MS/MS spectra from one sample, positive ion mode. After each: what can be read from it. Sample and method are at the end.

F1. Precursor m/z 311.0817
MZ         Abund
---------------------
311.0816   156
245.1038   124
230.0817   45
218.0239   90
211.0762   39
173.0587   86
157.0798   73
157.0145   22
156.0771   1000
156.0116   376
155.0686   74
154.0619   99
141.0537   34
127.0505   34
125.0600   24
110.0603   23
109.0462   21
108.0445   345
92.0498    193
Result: Likely Sulfadimethoxine, COc1cc(NS(=O)(=O)c2ccc(N)cc2)nc(OC)n1 (C12H14N4O4S, [M+H]+). Estimated probability 0.79. RT 4.5 min.
Peaks: 92.0498: C6H6N+ (piece *c1ccc(N)cc1); 108.0445: C6H6NO+; 154.0619: C6H8N3O2+ (piece *Nc1cc(OC)nc(OC)n1); 156.0116: C6H6NO2S+ (piece *S(=O)(=O)c1ccc(N)cc1); 156.0771: C6H10N3O2+ (piece *Nc1cc(OC)nc(OC)n1); 218.0239: C6H8N3O4S+ (piece *S(=O)(=O)Nc1cc(OC)nc(OC)n1); 245.1038: C12H13N4O2+ (loss of H2O2S); 311.0816: precursor
Ranked candidates for C12H14N4O4S [M+H]+: Sulfadimethoxine, COc1cc(NS(=O)(=O)c2ccc(N)cc2)nc(OC)n1, p=79%; sulphamoprine, COc1cc(OC)nc(NS(=O)(=O)c2ccc(N)cc2)n1, p=9%; Sulfadoxine, COc1ncnc(NS(=O)(=O)c2ccc(N)cc2)c1OC, p=5%; other, p=7%

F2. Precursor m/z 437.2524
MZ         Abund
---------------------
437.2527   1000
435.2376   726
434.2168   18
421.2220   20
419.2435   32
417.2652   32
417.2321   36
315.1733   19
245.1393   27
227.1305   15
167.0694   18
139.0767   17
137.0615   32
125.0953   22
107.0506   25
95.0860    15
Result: Tentative formulas, best first: C24H37O7+ 0.54; C22H38NaO7+ 0.14. If right, neutral C24H36O7, [M+H]+. Assuming C24H37O7+: fragment formulas: 419.2435 C24H35O6+, 137.0615 C8H9O2+. RT 4.7 min.

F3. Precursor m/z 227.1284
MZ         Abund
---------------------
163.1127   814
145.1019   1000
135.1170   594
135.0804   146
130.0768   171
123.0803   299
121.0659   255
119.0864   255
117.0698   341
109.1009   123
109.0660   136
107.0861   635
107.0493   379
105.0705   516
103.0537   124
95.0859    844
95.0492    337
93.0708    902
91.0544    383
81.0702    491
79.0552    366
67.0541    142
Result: C12H19O4+; most likely C12H18O4 as [M+H]+. No structure assigned. This scan alone may not settle the call. Estimated probability 0.85. RT 4.8 min.
Peaks: 67.0541: C5H7+ (loss of C7H12O4); 79.0552: C6H7+ (loss of C6H12O4); 81.0702: C6H9+ (loss of C6H10O4); 91.0544: C7H7+ (loss of C5H12O4); 93.0708: C7H9+ (loss of C5H10O4); 95.0492: C6H7O+ (loss of C6H12O3); 95.0859: C7H11+ (loss of C5H8O4); 103.0537: C8H7+ (loss of C4H12O4); 105.0705: C8H9+ (loss of C4H10O4); 107.0493: C7H7O+ (loss of C5H12O3); 107.0861: C8H11+ (loss of C4H8O4); 109.0660: C7H9O+ (loss of C5H10O3); 109.1009: C8H13+ (loss of C4H6O4); 117.0698: C9H9+ (loss of C3H10O4); 119.0864: C9H11+ (loss of C3H8O4); 121.0659: C8H9O+ (loss of C4H10O3); 123.0803: C8H11O+ (loss of C4H8O3); 135.0804: C9H11O+ (loss of C3H8O3); 135.1170: C10H15+ (loss of C2H4O4); 145.1019: C11H13+ (loss of CH6O4); 163.1127: C11H15O+ (loss of CH2O2 + H2O)

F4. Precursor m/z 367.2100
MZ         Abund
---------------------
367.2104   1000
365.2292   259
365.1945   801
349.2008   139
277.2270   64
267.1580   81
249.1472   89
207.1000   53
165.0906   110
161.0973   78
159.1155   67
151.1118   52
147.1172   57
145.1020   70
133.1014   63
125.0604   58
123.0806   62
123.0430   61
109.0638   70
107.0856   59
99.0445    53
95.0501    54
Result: Tentative composition C18H32NaO6+. This scan alone may not settle the call. RT 4.9 min.

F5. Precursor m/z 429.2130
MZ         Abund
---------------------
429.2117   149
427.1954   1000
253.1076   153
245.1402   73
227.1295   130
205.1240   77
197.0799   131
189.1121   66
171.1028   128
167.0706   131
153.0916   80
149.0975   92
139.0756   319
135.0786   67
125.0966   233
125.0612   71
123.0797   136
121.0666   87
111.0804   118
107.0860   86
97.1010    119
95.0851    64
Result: Tentative formulas, best first: C21H33O9+ 0.48; C19H34NaO9+ 0.16. Small ions: 125.0612 C7H9O2+, 107.0860 C8H11+, 97.1010 C7H13+. RT 4.9 min.

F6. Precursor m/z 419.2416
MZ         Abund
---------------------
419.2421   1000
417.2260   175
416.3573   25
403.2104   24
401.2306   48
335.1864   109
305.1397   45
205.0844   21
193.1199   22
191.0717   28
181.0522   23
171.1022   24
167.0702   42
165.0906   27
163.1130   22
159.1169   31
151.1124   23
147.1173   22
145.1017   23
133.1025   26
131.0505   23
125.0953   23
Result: Tentative formulas, best first: C19H35N2O8+ 0.52. If right, neutral C19H34N2O8, [M+H]+. Assuming C19H35N2O8+: fragment formulas: 403.2104 C18H31N2O8+, 401.2306 C19H33N2O7+, 305.1397 C17H21O5+, 205.0844 C7H13N2O5+, 193.1199 C7H17N2O4+, 191.0717 C11H11O3+, 171.1022 C9H15O3+, 167.0702 C9H11O3+, 165.0906 C10H13O2+, 163.1130 C11H15O+, 159.1169 C12H15+, 151.1124 C10H15O+, 147.1173 C11H15+, 145.1017 C11H13+, 133.1025 C10H13+, 131.0505 C9H7O+. Losses from the precursor: H2O to 401.2306. RT 5.1 min.

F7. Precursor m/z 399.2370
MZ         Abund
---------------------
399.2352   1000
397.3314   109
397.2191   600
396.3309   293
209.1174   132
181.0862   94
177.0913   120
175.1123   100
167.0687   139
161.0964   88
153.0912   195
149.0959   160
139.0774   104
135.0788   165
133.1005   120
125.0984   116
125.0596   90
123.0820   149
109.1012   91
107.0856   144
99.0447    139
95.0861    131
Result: Small ions: 139.0774 C8H11O2+, 123.0820 C8H11O+, 95.0861 C7H11+. RT 5.1 min.

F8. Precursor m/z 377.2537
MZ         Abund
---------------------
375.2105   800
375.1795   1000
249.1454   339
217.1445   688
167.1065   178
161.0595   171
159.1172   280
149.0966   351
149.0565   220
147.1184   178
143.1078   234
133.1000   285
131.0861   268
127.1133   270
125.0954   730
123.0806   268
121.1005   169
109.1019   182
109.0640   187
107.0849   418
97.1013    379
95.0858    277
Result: Small ions: 147.1184 C11H15+, 131.0861 C10H11+, 127.1133 C8H15O+, 109.1019 C8H13+, 97.1013 C7H13+. RT 5.1 min.

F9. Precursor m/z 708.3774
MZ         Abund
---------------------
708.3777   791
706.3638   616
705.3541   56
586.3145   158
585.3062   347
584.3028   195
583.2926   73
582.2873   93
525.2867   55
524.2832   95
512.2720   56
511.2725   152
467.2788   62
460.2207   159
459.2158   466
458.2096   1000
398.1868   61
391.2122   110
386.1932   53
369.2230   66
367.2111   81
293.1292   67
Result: Tentative formulas, best first: C40H54NO10+ 0.15. RT 5.1 min.

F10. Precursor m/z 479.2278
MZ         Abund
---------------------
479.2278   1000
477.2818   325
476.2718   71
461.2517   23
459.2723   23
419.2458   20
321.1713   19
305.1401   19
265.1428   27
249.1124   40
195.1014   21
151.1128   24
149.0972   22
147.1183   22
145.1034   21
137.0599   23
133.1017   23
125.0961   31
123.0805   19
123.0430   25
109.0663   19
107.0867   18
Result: Small ions: 147.1183 C11H15+, 133.1017 C10H13+, 109.0663 C7H9O+, 107.0867 C8H11+. RT 5.6 min.

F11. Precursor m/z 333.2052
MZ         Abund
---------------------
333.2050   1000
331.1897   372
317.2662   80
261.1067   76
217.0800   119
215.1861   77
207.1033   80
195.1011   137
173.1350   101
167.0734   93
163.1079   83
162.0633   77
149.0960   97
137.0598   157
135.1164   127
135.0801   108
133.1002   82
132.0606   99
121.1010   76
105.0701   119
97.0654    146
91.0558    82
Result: Tentative composition C20H29O4+. This scan alone may not settle the call. RT 5.7 min.

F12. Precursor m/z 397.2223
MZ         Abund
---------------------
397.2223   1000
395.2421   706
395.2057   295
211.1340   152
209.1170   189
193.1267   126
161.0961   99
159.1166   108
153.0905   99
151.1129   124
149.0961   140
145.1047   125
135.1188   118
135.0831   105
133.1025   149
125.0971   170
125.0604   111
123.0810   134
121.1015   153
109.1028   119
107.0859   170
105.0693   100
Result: Small ions: 135.1188 C10H15+, 133.1025 C10H13+, 121.1015 C9H13+, 109.1028 C8H13+, 107.0859 C8H11+. RT 5.7 min.

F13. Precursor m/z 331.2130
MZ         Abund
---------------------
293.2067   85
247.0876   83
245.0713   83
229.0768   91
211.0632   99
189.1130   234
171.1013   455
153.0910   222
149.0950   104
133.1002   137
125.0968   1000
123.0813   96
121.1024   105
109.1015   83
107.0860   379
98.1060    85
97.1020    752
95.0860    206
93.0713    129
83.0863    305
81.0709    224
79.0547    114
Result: Tentative composition C13H27N6O4+. This spectrum alone may not be enough to confirm it. Estimated probability 0.63. RT 5.9 min.
Peaks: 79.0547: C6H7+; 81.0709: C6H9+; 83.0863: C6H11+; 93.0713: C7H9+; 95.0860: C7H11+; 97.1020: C7H13+; 107.0860: C8H11+; 109.1015: C8H13+; 121.1024: C9H13+; 123.0813: C8H11O+; 153.0910: C9H13O2+ (loss of C4H14N6O2); 171.1013: C9H15O3+ (loss of C4H12N6O)

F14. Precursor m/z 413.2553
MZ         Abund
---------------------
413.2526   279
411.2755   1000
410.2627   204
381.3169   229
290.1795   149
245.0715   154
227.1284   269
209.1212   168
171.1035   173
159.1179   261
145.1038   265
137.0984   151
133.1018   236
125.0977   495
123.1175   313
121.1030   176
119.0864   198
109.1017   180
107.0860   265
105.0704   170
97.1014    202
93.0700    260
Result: Small ions: 159.1179 C12H15+, 133.1018 C10H13+, 123.1175 C9H15+, 121.1030 C9H13+, 119.0864 C9H11+, 109.1017 C8H13+, 107.0860 C8H11+, 105.0704 C8H9+, 97.1014 C7H13+. RT 5.9 min.

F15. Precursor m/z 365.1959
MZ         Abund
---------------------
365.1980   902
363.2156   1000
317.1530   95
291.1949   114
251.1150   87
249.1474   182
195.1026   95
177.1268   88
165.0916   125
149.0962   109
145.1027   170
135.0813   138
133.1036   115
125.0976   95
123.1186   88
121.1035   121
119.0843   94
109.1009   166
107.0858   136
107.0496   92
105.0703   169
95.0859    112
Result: Tentative composition C20H29O6+. This spectrum alone may not be enough to confirm it. Estimated probability 0.67. RT 6.0 min.
Peaks: 95.0859: C7H11+; 105.0703: C8H9+; 107.0496: C7H7O+; 107.0858: C8H11+; 109.1009: C8H13+; 123.1186: C9H15+; 135.0813: C9H11O+; 145.1027: C11H13+; 149.0962: C10H13O+; 165.0916: C10H13O2+; 177.1268: C12H17O+ (loss of C8H12O5); 195.1026: C11H15O3+ (loss of C9H14O3); 249.1474: C15H21O3+ (loss of C5H8O3); 291.1949: C18H27O3+ (loss of C2H2O3); 365.1980: precursor

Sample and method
Organism or sample type: Homo sapiens
Instrument: maXis
Study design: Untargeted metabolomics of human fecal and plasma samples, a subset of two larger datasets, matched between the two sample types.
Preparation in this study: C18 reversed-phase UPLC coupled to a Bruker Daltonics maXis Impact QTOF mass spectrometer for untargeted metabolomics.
This injection: method: C18 RP-UPLC, Bruker maXis Impact
Study: ONR Fecal match - ONR Plasma match
